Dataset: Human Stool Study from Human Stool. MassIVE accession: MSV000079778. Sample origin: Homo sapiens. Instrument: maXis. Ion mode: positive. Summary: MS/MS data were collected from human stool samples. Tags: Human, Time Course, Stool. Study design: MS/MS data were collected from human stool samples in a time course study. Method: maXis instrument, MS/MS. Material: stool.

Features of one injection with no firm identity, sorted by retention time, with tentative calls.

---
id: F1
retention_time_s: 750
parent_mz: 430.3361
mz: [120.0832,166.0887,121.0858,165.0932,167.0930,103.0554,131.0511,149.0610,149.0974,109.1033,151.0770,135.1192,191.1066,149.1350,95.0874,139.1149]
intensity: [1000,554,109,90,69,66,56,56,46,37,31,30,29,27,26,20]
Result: Main product ions: 166.0887 C9H12NO2+, 165.0932 C10H13O2+, 131.0511 C9H7O+, 103.0554 C8H7+. C27H44NO3+; most likely C27H43NO3 as [M+H]+. No structure assigned. Some main peaks are unassigned, so the spectrum may be mixed.

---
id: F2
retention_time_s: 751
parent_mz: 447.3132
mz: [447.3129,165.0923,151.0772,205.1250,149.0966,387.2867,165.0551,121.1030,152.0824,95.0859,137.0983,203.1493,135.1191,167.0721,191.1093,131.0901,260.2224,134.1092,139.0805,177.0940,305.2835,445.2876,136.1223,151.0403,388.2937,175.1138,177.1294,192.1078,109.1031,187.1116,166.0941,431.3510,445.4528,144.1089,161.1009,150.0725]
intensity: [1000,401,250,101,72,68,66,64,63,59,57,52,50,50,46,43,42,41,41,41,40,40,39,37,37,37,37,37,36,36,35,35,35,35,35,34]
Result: Fragments with one fitting formula: 137.0983 C9H13O+, 135.1191 C10H15+, 121.1030 C9H13+, 109.1031 C8H13+. No formula scored well. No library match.

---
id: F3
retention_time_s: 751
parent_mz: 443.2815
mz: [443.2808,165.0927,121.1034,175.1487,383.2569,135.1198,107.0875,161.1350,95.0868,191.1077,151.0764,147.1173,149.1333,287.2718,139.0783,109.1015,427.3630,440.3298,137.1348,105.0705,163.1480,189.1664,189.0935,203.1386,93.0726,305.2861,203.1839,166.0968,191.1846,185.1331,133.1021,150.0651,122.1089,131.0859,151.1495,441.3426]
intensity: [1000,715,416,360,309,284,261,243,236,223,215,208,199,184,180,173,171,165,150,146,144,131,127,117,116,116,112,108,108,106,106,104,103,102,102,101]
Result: Losses from the precursor: C2H4O2 to 383.2569. Fragments: 165.0927 C10H13O2+, 121.1034 C9H13+. Best ion formula, uncertain: C27H39O5+. Estimated probability 0.79.

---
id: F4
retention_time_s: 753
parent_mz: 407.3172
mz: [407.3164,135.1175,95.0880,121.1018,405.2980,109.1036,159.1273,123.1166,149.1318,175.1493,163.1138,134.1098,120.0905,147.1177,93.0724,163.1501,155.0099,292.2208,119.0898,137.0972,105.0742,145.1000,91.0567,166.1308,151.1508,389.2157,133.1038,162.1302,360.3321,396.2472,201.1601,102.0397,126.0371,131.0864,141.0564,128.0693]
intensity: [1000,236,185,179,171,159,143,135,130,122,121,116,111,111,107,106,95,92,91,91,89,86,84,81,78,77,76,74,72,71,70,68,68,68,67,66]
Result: Fragment formulas: 175.1493 C13H19+, 163.1138 C11H15O+, 149.1318 C11H17+, 135.1175 C10H15+, 123.1166 C9H15+, 121.1018 C9H13+. Best ion formula, uncertain: C25H43O4+.

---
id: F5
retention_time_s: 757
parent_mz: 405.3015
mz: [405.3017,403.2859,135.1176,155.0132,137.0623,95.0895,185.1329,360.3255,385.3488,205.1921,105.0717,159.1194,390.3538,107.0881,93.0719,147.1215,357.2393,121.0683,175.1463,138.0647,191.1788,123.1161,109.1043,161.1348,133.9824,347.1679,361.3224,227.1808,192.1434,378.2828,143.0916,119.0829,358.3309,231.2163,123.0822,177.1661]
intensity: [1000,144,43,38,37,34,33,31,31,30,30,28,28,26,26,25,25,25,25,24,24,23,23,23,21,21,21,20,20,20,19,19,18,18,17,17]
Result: Assigned ions: 191.1788 C14H23+, 185.1329 C14H17+, 135.1176 C10H15+, 123.1161 C9H15+, 105.0717 C8H9+, 93.0719 C7H9+. Best ion formula, uncertain: C25H41O4+.

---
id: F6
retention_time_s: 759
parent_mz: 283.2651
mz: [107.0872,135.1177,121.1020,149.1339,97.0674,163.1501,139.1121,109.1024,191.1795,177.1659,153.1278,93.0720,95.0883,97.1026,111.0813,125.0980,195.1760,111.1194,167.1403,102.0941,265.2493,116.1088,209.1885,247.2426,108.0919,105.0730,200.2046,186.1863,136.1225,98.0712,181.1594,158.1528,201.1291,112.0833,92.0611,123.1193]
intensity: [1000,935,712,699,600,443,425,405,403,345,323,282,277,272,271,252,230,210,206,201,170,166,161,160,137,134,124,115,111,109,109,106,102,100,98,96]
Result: Losses from the precursor: 2 H2O to 247.2426. Ion formula C18H35O2+; adduct and structure open. A better scan would help confirm this. Estimated probability 0.93.

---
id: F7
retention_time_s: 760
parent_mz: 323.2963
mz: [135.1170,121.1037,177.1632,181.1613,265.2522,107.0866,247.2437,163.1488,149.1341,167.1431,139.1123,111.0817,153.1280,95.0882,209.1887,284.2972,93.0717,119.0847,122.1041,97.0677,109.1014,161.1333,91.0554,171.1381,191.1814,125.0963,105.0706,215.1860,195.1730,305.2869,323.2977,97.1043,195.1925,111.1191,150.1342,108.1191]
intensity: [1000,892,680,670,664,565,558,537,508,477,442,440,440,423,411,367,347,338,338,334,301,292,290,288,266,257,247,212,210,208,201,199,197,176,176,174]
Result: Losses from the precursor: H2O to 305.2869. Fragment formulas: 265.2522 C18H33O+, 181.1613 C12H21O+, 177.1632 C13H21+, 135.1170 C10H15+. Best ion formula, uncertain: C21H39O2+. Estimated probability 0.77.
Chance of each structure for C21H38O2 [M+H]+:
- prop-1-enyl (Z)-octadec-9-enoate, CC=COC(=O)CCCCCCCC=CCCCCCCCC 0.14
- prop-1-en-2-yl (Z)-octadec-9-enoate, C=C(C)OC(=O)CCCCCCCC=CCCCCCCCC 0.06
- something else 0.80

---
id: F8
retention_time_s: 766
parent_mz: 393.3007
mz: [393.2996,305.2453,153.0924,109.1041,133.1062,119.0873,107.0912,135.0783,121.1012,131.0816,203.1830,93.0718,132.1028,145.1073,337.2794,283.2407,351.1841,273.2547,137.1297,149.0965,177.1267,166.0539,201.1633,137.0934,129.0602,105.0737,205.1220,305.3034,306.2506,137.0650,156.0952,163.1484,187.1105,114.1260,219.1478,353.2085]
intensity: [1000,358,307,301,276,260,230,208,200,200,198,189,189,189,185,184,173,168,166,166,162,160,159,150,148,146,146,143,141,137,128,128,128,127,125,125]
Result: Fragment formulas: 305.2453 C20H33O2+, 153.0924 C9H13O2+. Best ion formula, uncertain: C24H41O4+. Some main peaks are unassigned, so the spectrum may be mixed.

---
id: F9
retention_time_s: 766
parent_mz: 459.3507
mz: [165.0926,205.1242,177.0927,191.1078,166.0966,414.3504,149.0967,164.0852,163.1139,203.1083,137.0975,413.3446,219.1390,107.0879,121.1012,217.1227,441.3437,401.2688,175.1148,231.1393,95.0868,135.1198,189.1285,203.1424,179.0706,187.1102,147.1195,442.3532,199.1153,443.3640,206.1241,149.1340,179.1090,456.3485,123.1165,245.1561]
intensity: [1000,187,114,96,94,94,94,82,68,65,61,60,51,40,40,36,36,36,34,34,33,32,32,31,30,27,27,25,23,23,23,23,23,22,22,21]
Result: Main product ions: 205.1242 C13H17O2+, 191.1078 C12H15O2+, 177.0927 C11H13O2+, 165.0926 C10H13O2+, 163.1139 C11H15O+, 149.0967 C10H13O+. C29H47O4+; most likely C29H46O4 as [M+H]+. No structure assigned. Estimated probability 0.87.
Chance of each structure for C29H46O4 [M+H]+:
- CC(=CCCC(C)CCCC(C)CCCC1(C)CCc2c(C)c(O)c(C)c(C)c2O1)C(=O)O (in silico) 0.13
- Cc1c(C)c2c(c(C=O)c1O)CCC(C)(C(=O)CCC(C)CCCC(C)CCCC(C)C)O2 0.10
- something else 0.77

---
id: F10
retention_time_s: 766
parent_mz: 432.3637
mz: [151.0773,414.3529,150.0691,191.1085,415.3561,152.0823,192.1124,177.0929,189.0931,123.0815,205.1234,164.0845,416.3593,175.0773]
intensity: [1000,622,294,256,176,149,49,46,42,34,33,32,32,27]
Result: Losses from the precursor: H2O to 414.3529. Candidate ion formulas, none certain: C26H46N3O2+ (88% of fragment height). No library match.

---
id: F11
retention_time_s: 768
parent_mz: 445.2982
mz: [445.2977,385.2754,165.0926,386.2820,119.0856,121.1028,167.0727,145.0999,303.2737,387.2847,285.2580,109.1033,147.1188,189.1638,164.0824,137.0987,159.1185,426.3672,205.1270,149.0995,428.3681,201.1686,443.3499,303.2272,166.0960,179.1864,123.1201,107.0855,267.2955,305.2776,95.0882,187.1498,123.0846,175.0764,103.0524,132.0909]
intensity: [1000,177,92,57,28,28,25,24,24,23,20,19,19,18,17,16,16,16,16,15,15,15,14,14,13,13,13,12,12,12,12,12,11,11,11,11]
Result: Losses from the precursor: C2H4O2 to 385.2754. Fragments with one fitting formula: 121.1028 C9H13+, 109.1033 C8H13+. No formula scored well. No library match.

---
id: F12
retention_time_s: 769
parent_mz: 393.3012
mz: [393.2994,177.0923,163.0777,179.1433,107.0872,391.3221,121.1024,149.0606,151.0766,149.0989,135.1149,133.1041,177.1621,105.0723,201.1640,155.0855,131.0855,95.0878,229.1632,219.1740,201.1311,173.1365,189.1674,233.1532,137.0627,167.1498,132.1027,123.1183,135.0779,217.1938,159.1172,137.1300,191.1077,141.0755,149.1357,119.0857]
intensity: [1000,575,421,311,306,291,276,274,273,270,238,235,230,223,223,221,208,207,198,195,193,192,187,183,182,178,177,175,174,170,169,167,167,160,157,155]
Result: Main product ions: 177.0923 C11H13O2+, 163.0777 C10H11O2+. Best ion formula, uncertain: C24H41O4+. Estimated probability 0.77.

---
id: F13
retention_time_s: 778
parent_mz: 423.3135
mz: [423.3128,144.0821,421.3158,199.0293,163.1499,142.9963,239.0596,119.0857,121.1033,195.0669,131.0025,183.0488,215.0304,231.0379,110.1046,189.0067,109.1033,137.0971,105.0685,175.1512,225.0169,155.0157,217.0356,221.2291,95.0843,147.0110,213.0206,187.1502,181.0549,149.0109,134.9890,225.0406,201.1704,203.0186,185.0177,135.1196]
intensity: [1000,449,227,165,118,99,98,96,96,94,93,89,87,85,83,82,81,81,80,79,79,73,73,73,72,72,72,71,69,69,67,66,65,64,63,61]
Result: Fragments with one fitting formula: 163.1499 C12H19+, 142.9963 C5H3O5+, 121.1033 C9H13+, 109.1033 C8H13+. No formula scored well. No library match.

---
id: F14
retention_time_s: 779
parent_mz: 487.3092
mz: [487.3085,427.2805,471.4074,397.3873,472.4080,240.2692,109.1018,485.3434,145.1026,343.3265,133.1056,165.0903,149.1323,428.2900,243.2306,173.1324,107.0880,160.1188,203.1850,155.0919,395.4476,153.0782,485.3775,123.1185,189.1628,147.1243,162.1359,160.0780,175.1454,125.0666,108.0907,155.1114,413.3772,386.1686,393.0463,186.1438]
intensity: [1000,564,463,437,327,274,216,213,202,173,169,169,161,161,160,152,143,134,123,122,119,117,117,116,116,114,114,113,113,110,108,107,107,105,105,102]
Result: Fragments with one fitting formula: 147.1243 C5H15N4O+, 123.1185 C9H15+. No formula scored well. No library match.

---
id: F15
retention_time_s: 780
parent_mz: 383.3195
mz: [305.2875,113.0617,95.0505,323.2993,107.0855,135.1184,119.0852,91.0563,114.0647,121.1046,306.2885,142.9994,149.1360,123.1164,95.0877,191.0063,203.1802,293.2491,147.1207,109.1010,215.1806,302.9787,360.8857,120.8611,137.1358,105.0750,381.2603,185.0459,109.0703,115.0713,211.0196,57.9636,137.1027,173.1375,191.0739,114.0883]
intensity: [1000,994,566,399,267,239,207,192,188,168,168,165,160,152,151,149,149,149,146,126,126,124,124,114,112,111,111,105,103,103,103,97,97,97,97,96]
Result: Losses from the precursor: C2H4O2 to 323.2993. Fragments with one fitting formula: 135.1184 C10H15+, 113.0617 C6H9O2+, 95.0877 C7H11+. Candidate ion formulas, none certain: C23H43O4+ (72% of fragment height). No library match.

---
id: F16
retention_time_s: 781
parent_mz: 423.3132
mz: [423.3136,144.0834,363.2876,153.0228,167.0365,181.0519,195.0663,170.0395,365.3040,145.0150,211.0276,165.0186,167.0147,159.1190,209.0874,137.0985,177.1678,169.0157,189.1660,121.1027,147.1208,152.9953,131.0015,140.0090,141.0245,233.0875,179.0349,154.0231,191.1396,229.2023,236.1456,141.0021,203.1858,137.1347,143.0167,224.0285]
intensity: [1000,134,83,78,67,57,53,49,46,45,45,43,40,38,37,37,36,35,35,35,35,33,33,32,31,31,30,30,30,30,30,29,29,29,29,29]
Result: Fragments with one fitting formula: 137.1347 C10H17+, 137.0985 C9H13O+, 121.1027 C9H13+. No formula scored well. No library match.
